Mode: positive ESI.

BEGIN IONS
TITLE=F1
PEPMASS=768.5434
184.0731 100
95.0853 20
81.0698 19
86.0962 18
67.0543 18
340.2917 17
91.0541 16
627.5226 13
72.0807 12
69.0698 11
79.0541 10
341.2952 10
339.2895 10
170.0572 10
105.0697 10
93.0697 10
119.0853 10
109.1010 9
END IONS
Ion formula probably C43H77NO8P+. The selected precursor is its M+2 isotope peak. Confidence 0.57. CE 27.5.

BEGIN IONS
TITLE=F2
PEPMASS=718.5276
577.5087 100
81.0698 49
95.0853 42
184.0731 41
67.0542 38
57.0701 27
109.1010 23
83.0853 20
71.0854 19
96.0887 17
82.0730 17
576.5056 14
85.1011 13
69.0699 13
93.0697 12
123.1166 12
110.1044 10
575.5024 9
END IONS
Composition C39H75NO8P+; not identified further. Class: Glycerophospholipids. The selected precursor is its M+2 isotope peak. Confidence 0.93. CE 27.5.

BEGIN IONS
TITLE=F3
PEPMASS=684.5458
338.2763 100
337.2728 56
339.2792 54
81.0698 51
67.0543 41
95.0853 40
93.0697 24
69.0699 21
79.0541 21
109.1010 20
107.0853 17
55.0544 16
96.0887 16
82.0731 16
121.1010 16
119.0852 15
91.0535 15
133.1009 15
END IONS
Ion formula probably C43H72NO5+. The selected precursor is its M+2 isotope peak. Confidence 0.68. CE 27.5.

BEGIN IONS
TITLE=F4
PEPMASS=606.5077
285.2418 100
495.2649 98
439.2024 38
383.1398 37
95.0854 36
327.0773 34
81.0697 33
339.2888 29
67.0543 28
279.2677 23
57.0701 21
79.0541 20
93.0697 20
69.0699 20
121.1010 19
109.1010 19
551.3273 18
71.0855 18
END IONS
Ion C37H68NO5+, likely [M+NH4]+ of C37H64O5; structure open. Class: Glycerolipids. Confidence 0.99. CE 27.5.
Assigned peaks: 57.0701 C4H9+; 67.0543 C5H7+; 69.0699 C5H9+; 71.0855 C5H11+; 79.0541 C6H7+; 81.0697 C6H9+; 93.0697 C7H9+; 95.0854 C7H11+; 109.1010 C8H13+; 121.1010 C9H13+; 279.2677 C19H35O+; 285.2418 C17H33O3+; 339.2888 C21H39O3+

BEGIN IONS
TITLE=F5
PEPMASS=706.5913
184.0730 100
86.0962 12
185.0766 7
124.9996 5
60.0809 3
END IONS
Composition C39H82N2O6P+; not identified further. The selected precursor is its M+1 isotope peak. Confidence 0.94. CE 27.5.

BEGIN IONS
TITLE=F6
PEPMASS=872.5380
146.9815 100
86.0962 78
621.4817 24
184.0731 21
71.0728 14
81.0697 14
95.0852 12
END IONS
Small ions: 95.0852 C7H11+, 86.0962 C5H12N+, 81.0697 C6H9+. CE 27.5.

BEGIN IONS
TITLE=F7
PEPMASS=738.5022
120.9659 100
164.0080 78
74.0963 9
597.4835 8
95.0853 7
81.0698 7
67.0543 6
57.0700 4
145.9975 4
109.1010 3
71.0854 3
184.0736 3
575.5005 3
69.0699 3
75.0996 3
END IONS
Composition C39H74NNaO8P+; not identified further. Much of the strong signal is not assigned to this ion. CE 27.5.

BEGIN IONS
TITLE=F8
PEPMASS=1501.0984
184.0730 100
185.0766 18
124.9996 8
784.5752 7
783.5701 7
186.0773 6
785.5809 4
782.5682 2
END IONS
Likely the lipid PE 36:3 (C41H76NO8P, [2M+NH4]+). This ion alone may not settle the call. Confidence 0.83. CE 27.5.
Assigned peaks: 124.9996 C2H6O4P+
